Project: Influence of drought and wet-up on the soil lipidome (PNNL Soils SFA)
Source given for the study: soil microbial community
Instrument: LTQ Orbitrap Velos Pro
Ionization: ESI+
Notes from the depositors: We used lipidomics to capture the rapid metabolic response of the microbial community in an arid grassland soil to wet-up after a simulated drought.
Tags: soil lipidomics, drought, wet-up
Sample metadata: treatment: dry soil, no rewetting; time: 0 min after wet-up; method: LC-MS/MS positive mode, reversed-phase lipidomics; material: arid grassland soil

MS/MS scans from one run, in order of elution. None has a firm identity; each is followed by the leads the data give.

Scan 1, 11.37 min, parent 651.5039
strong (>30%): 393.3466 [C24H45N2O2+] 421.3417 [C25H45N2O3+]
medium (5-30%): 185.1645 [C10H21N2O+] 213.1591 [C11H21N2O2+] 231.1698 [C11H23N2O3+] 439.3519 [C25H47N2O4+] 651.4954
weak (<5%): 132.1016 186.1485 199.1801 [C11H23N2O+] 227.1750 308.2576 [C19H34NO2+] 326.2676 438.3706 492.4162
-> Ion formula probably C36H67N4O6+. (p = 0.64)

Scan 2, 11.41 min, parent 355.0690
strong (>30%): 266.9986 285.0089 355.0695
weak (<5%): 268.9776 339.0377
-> Reads as siloxane background ion. (p = 0.95)

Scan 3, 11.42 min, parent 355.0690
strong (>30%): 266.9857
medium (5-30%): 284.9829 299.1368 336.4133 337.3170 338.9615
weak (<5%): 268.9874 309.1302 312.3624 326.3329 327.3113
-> Reads as siloxane background ion. A better scan would help confirm this. (p = 0.93)

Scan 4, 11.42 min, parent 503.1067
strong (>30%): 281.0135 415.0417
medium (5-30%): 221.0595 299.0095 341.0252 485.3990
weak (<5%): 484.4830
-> Reads as siloxane background ion. A better scan would help confirm this. (p = 0.93)

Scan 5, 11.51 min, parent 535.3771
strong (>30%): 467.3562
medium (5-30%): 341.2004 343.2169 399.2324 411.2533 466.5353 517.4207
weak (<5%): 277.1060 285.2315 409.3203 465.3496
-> Ion formula probably C35H51O4+. A better scan would help confirm this.

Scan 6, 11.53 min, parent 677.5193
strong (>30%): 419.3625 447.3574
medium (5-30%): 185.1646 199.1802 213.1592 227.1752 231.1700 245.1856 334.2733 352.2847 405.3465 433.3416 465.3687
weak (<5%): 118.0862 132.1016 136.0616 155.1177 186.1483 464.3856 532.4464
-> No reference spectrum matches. Tentative formulas, best first: C38H69N4O6+ 0.17.

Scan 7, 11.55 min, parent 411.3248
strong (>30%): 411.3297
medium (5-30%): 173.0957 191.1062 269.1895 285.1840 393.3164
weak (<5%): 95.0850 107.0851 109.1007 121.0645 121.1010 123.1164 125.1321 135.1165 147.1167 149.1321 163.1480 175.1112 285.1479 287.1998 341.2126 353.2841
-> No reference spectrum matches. No formula scored well. Small ions: 163.1480 C12H19+, 149.1321 C11H17+, 147.1167 C11H15+, 135.1165 C10H15+, 125.1321 C9H17+, 123.1164 C9H15+, 121.1010 C9H13+, 121.0645 C8H9O+, 109.1007 C8H13+, 107.0851 C8H11+, 95.0850 C7H11+.

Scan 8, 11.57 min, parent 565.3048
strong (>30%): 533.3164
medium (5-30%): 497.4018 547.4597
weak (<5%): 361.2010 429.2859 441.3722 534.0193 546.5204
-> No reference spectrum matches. Tentative formulas, best first: C36H41N2O4+ 0.11.

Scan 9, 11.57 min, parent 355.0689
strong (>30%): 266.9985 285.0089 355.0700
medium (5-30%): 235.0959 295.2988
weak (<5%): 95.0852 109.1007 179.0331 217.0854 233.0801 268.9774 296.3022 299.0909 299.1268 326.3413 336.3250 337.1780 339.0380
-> Reads as siloxane background ion. (p = 0.95)

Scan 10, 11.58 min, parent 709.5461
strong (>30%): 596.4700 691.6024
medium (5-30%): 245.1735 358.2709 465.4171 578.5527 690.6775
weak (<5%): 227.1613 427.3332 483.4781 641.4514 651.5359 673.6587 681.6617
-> Ion formula probably C39H73N4O7+. A better scan would help confirm this.

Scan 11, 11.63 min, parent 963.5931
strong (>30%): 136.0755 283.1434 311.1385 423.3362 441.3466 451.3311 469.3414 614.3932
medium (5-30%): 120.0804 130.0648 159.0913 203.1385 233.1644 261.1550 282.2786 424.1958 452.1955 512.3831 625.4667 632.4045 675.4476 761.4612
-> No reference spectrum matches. No formula scored well. Small ions: 159.0913 C10H11N2+, 136.0755 C8H10NO+, 130.0648 C9H8N+, 120.0804 C8H10N+. Commonly read as 159.0913 (tryptophan immonium), 136.0755 (tyrosine immonium), though other structures fit.

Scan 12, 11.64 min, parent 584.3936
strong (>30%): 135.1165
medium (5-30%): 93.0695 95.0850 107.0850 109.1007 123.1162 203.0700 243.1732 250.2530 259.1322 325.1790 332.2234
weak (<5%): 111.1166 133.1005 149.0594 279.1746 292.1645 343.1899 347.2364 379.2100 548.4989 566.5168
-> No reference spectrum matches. Tentative formulas, best first: C35H54NO6+ 0.67. Under C35H54NO6+: fragments: 379.2100 C21H31O6+, 343.1899 C21H27O4+, 325.1790 C21H25O3+, 259.1322 C16H19O3+, 250.2530 C17H32N+, 243.1732 C17H23O+, 203.0700 C12H11O3+, 135.1165 C10H15+, 123.1162 C9H15+, 109.1007 C8H13+, 107.0850 C8H11+, 95.0850 C7H11+, 93.0695 C7H9+.

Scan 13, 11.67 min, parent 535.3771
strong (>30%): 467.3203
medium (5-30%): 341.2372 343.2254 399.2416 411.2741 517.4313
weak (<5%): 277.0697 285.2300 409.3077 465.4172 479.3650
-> Ion formula probably C35H51O4+. A better scan would help confirm this. Much of the strong signal is not assigned to this ion.

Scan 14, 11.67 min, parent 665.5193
strong (>30%): 393.3466 [C24H45N2O2+] 421.3418 [C25H45N2O3+]
medium (5-30%): 132.1016 [C6H14NO2+] 199.1802 [C11H23N2O+] 227.1751 [C12H23N2O2+] 245.1854 [C12H25N2O3+] 308.2580 [C19H34NO2+] 382.2623 384.3252 [C26H42NO+] 439.3529 [C25H47N2O4+] 665.5159 [C37H69N4O6+ precursor]
weak (<5%): 155.1171 200.1641 [C11H22NO2+] 326.2685 [C19H36NO3+] 506.4311
-> Ion C37H69N4O6+, likely [M+H]+ of C37H68N4O6; structure open. Likely class: Peptidomimetics. (p = 0.90)

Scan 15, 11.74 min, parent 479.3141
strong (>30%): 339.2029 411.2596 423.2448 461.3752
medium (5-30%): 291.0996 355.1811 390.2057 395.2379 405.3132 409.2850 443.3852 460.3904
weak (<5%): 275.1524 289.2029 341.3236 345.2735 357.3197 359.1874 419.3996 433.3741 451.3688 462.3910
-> Ion formula probably C31H43O4+. A better scan would help confirm this. Much of the strong signal is not assigned to this ion.

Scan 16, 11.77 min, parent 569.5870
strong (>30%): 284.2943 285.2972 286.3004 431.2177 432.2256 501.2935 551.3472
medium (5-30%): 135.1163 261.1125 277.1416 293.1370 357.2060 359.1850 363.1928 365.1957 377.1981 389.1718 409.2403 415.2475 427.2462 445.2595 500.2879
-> The ion at 285.2972 would be the monomer if this is a proton-bound dimer. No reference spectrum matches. No formula scored well. Small ions: 135.1163 C10H15+.

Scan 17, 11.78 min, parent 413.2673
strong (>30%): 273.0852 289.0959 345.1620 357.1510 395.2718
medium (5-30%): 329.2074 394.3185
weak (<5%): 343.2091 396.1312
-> Ion formula C26H37O4+; adduct and structure open. A better scan would help confirm this. Much of the strong signal is not assigned to this ion.

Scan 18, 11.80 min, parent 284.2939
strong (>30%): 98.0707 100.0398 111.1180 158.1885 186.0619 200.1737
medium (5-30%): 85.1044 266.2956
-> Ion formula C18H38NO+; adduct and structure open. Much of the strong signal is not assigned to this ion.

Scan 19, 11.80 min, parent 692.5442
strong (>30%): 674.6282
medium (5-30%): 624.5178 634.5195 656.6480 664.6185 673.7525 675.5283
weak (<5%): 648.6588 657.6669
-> Reads as inorganic or metal-containing ion. (p = 0.65)

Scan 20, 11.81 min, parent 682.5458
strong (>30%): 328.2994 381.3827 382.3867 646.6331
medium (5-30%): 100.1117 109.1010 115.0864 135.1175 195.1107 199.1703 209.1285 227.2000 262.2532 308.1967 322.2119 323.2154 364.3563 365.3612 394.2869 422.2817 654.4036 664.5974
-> Ion formula probably C37H72N5O6+. Another ion of the same compound would help confirm this.

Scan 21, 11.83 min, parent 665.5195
strong (>30%): 393.3464 [C24H45N2O2+] 421.3415 [C25H45N2O3+]
medium (5-30%): 132.1016 [C6H14NO2+] 199.1800 [C11H23N2O+] 227.1750 [C12H23N2O2+] 245.1854 [C12H25N2O3+] 308.2578 [C19H34NO2+] 382.2619 439.3519 [C25H47N2O4+]
weak (<5%): 200.1640 326.2689 375.3359 384.3239 438.3678 506.4284 665.5120 [C37H69N4O6+ precursor]
-> Ion C37H69N4O6+, likely [M+H]+ of C37H68N4O6; structure open. Likely class: Peptidomimetics. (p = 0.90)

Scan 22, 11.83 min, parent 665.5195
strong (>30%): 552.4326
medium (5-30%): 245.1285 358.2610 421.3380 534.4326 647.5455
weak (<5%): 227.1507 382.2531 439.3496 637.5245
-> Ion formula probably C37H69N4O6+. A better scan would help confirm this.
